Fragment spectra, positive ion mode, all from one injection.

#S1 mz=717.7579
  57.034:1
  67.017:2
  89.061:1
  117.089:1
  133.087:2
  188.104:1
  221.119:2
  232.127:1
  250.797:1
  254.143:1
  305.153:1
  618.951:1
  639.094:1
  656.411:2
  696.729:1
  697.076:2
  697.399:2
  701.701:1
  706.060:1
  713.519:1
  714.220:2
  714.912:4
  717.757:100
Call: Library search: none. No formula scored well. Elutes at 777 s.

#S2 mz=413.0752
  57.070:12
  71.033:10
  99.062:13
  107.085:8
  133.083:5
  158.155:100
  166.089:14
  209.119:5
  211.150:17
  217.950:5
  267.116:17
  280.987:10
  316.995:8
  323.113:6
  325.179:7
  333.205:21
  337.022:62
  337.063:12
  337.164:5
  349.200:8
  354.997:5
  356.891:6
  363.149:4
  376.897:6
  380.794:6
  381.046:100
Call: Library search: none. No formula scored well. Losses from the precursor: CH4O to 381.046. Elutes at 782 s.

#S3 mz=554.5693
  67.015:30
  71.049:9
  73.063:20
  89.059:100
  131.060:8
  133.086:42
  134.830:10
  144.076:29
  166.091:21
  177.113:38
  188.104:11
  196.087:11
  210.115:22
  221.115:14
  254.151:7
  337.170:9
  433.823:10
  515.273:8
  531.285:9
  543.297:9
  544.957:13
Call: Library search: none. No formula scored well. Elutes at 783 s.

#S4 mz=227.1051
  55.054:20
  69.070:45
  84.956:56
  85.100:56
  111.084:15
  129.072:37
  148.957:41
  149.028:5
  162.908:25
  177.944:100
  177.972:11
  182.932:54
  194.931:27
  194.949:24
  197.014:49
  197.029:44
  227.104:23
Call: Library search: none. No formula scored well. Elutes at 786 s.

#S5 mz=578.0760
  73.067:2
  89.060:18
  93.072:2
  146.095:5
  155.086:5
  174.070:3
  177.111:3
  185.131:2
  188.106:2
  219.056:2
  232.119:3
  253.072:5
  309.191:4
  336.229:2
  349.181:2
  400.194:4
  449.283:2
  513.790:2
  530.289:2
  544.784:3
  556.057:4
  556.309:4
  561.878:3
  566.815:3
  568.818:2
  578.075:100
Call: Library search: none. No formula scored well. Elutes at 787 s.

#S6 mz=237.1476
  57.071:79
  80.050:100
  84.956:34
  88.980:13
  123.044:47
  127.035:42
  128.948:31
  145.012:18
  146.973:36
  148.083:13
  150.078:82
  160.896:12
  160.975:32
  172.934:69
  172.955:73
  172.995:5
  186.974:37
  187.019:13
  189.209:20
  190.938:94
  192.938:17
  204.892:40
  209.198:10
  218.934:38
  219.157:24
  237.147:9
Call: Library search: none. No formula scored well. Elutes at 790 s.

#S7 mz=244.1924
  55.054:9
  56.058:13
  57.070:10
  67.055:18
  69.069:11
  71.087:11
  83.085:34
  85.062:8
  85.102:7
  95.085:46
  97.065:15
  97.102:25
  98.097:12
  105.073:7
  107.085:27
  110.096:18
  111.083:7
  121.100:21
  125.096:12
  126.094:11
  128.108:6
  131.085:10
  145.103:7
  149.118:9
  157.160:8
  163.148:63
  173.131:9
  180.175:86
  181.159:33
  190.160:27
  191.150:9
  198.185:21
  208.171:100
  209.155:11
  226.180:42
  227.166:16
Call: Ion C13H26NO3+, likely [M+H]+ of C13H25NO3; structure open. Elutes at 791 s.
Assigned peaks: 55.054 C4H7+; 57.070 C4H9+; 67.055 C5H7+; 69.069 C5H9+; 71.087 C5H11+; 83.085 C6H11+; 85.102 C6H13+; 95.085 C7H11+; 97.065 C6H9O+; 97.102 C7H13+; 98.097 C6H12N+; 107.085 C8H11+; 110.096 C7H12N+; 121.100 C9H13+; 125.096 C8H13O+; 128.108 C7H14NO+; 131.085 C10H11+; 149.118 C7H17O3+ (loss of C6H9N); 157.160 C10H21O+ (loss of C3H5NO2); 163.148 C12H19+ (loss of CH7NO3); 180.175 C12H22N+ (loss of CH2O2 + H2O); 181.159 C12H21O+ (loss of CH5NO2); 190.160 C13H20N+ (loss of 3 H2O); 198.185 C12H24NO+ (loss of CH2O2); 226.180 C13H24NO2+ (loss of H2O)
Structure candidates for C13H25NO3 [M+H]+, most likely first: 13-amino-13-oxotridecanoic acid, NC(=O)CCCCCCCCCCCC(=O)O (in silico) (0.13); none of these (0.87)

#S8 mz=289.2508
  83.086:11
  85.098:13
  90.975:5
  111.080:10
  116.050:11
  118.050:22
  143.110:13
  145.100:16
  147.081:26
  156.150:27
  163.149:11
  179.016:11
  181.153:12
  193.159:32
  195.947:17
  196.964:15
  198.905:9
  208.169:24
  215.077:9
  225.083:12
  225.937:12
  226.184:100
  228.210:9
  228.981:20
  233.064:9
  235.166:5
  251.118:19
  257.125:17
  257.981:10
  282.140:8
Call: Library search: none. No formula scored well. Elutes at 793 s.

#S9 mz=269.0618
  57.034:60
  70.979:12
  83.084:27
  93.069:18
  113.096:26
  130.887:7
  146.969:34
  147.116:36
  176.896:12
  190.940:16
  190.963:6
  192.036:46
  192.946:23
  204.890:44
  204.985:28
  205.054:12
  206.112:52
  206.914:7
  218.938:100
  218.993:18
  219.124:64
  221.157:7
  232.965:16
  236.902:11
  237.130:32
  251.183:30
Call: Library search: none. No formula scored well. Elutes at 797 s.

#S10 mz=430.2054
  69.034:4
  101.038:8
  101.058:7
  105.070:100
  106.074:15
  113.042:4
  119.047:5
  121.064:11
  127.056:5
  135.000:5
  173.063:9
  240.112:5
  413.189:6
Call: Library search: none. No formula scored well. Elutes at 803 s.

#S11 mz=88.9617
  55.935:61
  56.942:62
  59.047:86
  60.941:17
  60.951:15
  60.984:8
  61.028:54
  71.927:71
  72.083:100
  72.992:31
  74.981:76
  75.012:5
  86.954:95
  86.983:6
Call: Reads as inorganic or metal-containing ion. A better scan would help confirm this. Elutes at 813 s.

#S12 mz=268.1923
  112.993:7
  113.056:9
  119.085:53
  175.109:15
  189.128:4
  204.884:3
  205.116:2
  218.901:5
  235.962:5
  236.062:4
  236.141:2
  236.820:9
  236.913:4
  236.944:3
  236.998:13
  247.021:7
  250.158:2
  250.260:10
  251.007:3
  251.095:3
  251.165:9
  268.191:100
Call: Ion formula C15H26NO3+; adduct and structure open. Elutes at 819 s.

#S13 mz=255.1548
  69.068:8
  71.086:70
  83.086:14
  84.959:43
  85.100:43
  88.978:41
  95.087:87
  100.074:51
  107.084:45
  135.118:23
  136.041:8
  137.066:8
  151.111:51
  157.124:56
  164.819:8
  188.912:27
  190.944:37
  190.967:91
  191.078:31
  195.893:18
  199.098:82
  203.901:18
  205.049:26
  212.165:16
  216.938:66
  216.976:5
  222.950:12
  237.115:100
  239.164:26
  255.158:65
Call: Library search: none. No formula scored well. Elutes at 820 s.

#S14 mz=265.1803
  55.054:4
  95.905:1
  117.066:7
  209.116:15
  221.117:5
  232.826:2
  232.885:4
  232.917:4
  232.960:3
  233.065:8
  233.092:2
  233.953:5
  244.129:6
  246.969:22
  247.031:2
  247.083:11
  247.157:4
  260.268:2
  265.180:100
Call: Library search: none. No formula scored well. Losses from the precursor: C4H8 to 209.116. Elutes at 821 s.

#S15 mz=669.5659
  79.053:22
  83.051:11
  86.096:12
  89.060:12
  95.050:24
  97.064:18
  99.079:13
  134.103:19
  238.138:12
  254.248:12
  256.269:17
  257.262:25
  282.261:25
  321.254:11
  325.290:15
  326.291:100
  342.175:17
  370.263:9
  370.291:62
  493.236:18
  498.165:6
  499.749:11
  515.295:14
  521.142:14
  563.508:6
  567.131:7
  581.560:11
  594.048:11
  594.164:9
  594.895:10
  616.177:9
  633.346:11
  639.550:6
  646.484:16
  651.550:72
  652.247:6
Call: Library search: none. No formula scored well. Losses from the precursor: H2O to 651.550. Elutes at 829 s.

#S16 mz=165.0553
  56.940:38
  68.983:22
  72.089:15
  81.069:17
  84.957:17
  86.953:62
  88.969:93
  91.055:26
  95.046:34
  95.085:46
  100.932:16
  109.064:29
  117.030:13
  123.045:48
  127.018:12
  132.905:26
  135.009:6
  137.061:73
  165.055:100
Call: Ion formula probably C9H9O3+. Much of the strong signal is not assigned to this ion. Elutes at 837 s.

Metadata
Organism or sample type: Mus musculus
Acquired on: 6545 Q-TOF LC/MS
Study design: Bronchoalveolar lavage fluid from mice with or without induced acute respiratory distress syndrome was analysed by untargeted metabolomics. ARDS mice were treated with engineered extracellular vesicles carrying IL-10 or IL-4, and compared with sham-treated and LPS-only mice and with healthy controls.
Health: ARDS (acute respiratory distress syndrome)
Extract: chloroform-methanol-water (1:3:1)
Latitude and longitude as deposited: 40.00 N, 83.02 W
Material: bronchoalveolar lavage fluid
Treatment: sham
Title: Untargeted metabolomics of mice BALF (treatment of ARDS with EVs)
Keywords: BALF, Mouse, ARDS, Lung inflammation, Extracellular vesicles
